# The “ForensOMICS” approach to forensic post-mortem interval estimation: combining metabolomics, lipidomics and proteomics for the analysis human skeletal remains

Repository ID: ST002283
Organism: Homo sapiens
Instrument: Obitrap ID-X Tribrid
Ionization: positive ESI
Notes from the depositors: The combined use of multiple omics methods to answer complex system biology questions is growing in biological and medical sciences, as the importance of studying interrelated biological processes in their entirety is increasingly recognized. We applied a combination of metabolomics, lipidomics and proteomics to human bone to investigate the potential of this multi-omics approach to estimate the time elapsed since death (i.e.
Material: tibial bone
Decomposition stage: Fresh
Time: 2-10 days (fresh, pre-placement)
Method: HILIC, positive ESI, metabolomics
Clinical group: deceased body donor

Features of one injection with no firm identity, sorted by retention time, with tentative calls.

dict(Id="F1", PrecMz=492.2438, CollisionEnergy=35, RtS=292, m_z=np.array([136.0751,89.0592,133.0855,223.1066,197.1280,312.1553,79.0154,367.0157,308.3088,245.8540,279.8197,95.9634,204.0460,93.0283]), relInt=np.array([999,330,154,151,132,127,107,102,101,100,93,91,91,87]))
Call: Best ion formula, uncertain: C23H34N5O7+. (p = 0.63) The spectrum may be mixed.

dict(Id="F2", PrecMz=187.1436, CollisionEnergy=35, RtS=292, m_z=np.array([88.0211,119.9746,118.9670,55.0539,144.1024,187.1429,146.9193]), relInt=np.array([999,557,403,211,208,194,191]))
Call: Best ion formula, uncertain: C9H19N2O2+. A better scan would help confirm this. Some main peaks are unassigned, so the spectrum may be mixed. The spectrum may be mixed.

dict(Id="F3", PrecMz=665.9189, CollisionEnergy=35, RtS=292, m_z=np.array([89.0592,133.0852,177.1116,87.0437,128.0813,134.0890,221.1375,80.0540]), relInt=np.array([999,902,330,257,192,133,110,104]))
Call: No annotation. The spectrum may be mixed.

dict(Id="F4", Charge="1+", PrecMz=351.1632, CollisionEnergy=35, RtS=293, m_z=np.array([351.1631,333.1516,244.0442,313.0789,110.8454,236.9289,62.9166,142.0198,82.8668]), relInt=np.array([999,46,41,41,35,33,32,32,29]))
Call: Mass differences fit H2O to 333.1516. The ion is C14H24N4NaO5+. Another ion of the same compound would help confirm this.

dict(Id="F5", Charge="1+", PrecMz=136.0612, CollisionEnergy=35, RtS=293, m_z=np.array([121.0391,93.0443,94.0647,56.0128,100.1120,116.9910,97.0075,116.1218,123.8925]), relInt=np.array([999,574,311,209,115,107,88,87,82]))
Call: The ion is C5H6N5+.

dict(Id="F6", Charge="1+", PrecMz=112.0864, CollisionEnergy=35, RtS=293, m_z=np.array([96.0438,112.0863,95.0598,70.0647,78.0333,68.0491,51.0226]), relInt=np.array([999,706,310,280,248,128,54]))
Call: Mass differences fit NH3 to 95.0598. The ion is C5H10N3+. May be an in-source fragment.

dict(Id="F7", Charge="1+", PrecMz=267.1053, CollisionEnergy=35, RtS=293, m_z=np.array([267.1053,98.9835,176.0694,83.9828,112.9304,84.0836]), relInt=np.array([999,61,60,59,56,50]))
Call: The ion is C9H16N4NaO4+. Another ion of the same compound would help confirm this.

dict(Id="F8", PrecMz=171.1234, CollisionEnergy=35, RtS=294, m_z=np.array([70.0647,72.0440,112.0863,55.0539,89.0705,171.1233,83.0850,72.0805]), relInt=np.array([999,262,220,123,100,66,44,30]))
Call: Likely formula C7H14N4O ([M+H]+, ion C7H15N4O+). (p = 0.76) The spectrum may be mixed.
Possible structures for C7H14N4O [M+H]+ (probability): CC(=O)NC1CCCN1C(=N)N (in silico) (14%) | CC(=O)NCCC1CN=C(N)N1 (6%) | CNC(=O)C1CCCN1C(=N)N (in silico) (3%) | N=C(N)N1CCCC1CC(N)=O (in silico) (3%) | not listed (74%)

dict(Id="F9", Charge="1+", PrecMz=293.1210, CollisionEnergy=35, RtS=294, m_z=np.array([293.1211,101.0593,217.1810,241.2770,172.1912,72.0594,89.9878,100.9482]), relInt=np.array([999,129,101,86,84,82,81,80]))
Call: Best ion formula, uncertain: C11H18N4NaO4+. A better scan would help confirm this.

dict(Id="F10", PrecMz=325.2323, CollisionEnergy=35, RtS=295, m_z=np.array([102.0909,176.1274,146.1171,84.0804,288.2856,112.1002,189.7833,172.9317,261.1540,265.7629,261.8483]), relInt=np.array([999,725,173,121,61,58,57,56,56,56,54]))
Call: Tentative formulas, best first: C14H33N2O6+ (61% of fragment height).

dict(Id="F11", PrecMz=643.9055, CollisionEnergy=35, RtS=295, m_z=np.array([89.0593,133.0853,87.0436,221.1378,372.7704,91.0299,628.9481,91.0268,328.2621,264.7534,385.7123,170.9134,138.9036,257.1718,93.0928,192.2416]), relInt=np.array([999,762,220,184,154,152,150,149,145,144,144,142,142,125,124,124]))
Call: No annotation. The spectrum may be mixed.

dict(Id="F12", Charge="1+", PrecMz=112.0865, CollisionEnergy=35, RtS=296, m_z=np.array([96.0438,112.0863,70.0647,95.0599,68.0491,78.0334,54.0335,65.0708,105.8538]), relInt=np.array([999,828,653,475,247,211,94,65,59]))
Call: Mass differences fit NH3 to 95.0599. The ion is C5H10N3+. May be an in-source fragment. (p = 1.00)

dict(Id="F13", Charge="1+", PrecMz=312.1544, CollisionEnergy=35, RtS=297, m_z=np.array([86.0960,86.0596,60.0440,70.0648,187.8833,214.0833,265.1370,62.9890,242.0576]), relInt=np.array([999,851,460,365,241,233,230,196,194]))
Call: Best ion formula, uncertain: C14H22N3O5+. A better scan would help confirm this. (p = 0.82)

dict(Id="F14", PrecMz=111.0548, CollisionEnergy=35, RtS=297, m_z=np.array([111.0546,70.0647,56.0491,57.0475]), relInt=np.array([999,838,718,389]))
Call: Best ion formula, uncertain: C5H7N2O+. The spectrum may be mixed.

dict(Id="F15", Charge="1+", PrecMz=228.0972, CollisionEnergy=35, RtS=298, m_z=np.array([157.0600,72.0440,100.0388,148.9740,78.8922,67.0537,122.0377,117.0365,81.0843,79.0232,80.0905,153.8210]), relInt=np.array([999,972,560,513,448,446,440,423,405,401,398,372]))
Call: Best ion formula, uncertain: C9H14N3O4+.
